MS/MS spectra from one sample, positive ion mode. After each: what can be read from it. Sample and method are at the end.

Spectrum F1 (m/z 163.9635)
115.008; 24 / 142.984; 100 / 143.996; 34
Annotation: Likely inorganic or metal-containing ion. A better scan would help confirm this. Confidence 0.74. RT = 0.8 min

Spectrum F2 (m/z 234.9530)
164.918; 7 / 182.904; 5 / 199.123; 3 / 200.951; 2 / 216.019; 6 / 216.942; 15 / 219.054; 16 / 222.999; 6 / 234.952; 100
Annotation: Likely inorganic or metal-containing ion. A better scan would help confirm this. Confidence 0.77. RT = 0.8 min

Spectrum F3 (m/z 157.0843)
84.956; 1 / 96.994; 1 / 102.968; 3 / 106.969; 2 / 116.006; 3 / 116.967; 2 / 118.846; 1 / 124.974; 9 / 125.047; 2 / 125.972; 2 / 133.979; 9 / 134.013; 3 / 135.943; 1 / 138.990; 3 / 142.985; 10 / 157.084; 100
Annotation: Likely inorganic or metal-containing ion. Confidence 0.80. RT = 0.9 min

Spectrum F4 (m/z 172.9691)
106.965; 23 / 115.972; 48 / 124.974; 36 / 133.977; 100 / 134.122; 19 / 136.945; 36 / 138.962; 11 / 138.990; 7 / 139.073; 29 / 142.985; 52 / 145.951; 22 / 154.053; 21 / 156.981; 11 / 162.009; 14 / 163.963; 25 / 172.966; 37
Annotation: Likely inorganic or metal-containing ion. A better scan would help confirm this. Confidence 0.77. RT = 0.9 min

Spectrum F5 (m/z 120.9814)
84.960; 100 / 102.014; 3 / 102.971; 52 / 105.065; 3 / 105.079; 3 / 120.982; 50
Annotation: Likely inorganic or metal-containing ion. A better scan would help confirm this. Confidence 0.75. RT = 0.9 min

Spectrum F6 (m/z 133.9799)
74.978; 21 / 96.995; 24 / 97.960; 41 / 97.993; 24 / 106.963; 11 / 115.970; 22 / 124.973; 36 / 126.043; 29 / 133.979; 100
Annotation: Likely inorganic or metal-containing ion. A better scan would help confirm this. Confidence 0.76. RT = 0.9 min

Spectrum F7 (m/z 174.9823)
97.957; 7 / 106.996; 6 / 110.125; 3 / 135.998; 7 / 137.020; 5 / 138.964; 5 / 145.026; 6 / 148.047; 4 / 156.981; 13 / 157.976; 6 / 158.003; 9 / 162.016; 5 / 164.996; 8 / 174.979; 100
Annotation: Likely inorganic or metal-containing ion. A better scan would help confirm this. Confidence 0.78. RT = 1.0 min

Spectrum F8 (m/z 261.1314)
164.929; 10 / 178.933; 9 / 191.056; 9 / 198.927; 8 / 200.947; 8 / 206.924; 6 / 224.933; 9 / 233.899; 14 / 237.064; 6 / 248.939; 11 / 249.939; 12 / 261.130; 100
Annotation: Tentative composition C10H22NaO6+. Another ion of the same compound would help confirm this. RT = 1.0 min

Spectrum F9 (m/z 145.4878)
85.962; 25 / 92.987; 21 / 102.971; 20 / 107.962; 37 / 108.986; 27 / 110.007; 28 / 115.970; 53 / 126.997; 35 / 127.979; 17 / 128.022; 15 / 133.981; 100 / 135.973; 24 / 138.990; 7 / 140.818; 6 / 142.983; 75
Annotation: Likely inorganic or metal-containing ion. A better scan would help confirm this. Confidence 0.66. RT = 1.0 min

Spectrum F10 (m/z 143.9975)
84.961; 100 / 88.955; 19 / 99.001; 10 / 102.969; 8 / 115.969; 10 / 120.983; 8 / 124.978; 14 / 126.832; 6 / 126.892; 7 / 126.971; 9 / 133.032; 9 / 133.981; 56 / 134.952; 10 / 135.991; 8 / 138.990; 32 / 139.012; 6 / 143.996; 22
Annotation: Likely inorganic or metal-containing ion. Confidence 0.80. RT = 1.0 min

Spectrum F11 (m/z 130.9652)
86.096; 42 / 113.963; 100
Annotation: Likely inorganic or metal-containing ion. Confidence 0.80. RT = 1.1 min

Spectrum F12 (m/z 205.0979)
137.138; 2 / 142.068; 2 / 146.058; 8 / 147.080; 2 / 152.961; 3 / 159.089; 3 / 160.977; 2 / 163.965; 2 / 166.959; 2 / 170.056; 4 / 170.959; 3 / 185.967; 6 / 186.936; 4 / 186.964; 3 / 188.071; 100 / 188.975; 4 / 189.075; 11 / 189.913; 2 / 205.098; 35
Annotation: [M+H]+ of C11H12N2O2; a weak lead is Tryptophan, NC(Cc1c[nH]c2ccccc12)C(=O)O or something close to it. A better scan would help confirm this. Confidence 0.62. RT = 1.1 min.
Candidates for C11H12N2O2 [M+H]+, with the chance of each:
- Tryptophan, NC(Cc1c[nH]c2ccccc12)C(=O)O, p=0.41
- 2-(1H-indol-3-ylmethylamino)acetic acid, O=C(O)CNCc1c[nH]c2ccccc12, p=0.09
- none of these, p=0.50
Assigned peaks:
- 188.071 C11H10NO2+ loss of NH3
- 205.098 precursor

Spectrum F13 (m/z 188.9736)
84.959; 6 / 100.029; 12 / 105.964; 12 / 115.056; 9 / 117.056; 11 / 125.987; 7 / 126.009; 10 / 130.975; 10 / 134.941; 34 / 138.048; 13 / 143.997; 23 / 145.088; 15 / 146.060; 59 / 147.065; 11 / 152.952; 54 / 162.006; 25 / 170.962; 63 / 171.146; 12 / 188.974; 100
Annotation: Likely inorganic or metal-containing ion. A better scan would help confirm this. Confidence 0.78. RT = 1.2 min

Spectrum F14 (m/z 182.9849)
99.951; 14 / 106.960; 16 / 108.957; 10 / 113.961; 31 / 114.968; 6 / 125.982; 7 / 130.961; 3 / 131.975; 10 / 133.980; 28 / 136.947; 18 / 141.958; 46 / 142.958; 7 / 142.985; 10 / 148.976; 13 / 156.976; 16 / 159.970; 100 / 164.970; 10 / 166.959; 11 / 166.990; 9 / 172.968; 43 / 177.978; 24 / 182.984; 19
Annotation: Likely inorganic or metal-containing ion. A better scan would help confirm this. Confidence 0.78. RT = 1.2 min

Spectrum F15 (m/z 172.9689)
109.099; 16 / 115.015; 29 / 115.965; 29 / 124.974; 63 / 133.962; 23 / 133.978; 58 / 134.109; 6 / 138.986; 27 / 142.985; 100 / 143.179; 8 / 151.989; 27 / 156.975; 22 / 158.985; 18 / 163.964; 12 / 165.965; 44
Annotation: Likely inorganic or metal-containing ion. A better scan would help confirm this. Confidence 0.78. RT = 1.2 min

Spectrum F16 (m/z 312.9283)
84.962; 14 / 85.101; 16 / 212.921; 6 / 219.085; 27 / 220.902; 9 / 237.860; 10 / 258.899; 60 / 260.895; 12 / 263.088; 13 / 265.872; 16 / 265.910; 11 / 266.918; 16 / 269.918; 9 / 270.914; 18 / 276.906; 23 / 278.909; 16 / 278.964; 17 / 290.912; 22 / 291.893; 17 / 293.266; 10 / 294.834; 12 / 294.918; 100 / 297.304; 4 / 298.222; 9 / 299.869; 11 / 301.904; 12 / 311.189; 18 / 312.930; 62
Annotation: Mass differences fit H2O to 294.918, 2 H2O to 276.906. RT = 1.3 min

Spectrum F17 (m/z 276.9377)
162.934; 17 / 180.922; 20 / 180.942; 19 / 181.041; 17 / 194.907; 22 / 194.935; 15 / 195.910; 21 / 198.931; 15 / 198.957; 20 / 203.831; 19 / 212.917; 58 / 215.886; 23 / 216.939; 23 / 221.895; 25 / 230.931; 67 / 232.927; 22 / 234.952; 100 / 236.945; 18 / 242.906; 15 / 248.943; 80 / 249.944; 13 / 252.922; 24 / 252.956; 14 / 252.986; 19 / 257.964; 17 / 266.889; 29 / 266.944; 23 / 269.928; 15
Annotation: Mass differences fit CO to 248.943, CH2O2 to 230.931. RT = 1.3 min

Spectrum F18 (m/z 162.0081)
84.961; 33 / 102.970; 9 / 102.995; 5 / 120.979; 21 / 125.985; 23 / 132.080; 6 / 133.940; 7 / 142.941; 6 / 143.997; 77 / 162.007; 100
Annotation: Likely inorganic or metal-containing ion. Confidence 0.80. RT = 1.3 min

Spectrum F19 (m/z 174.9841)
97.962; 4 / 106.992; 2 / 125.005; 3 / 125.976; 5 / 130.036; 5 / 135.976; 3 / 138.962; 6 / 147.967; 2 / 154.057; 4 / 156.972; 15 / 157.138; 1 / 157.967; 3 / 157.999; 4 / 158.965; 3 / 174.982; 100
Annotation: Likely inorganic or metal-containing ion. A better scan would help confirm this. Confidence 0.67. RT = 1.3 min

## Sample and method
Sample origin: Homo sapiens
Mass spectrometer: maXis
Preparation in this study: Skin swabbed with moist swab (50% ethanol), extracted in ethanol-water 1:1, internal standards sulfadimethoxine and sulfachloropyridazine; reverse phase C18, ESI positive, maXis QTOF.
Sample: material: facial skin swab; method: C18 reverse phase, ESI positive, maXis; clinical group: healthy; extract: ethanol-water 1:1
Project: Shiseido skin samples
Tags: skin, beauty products
Repository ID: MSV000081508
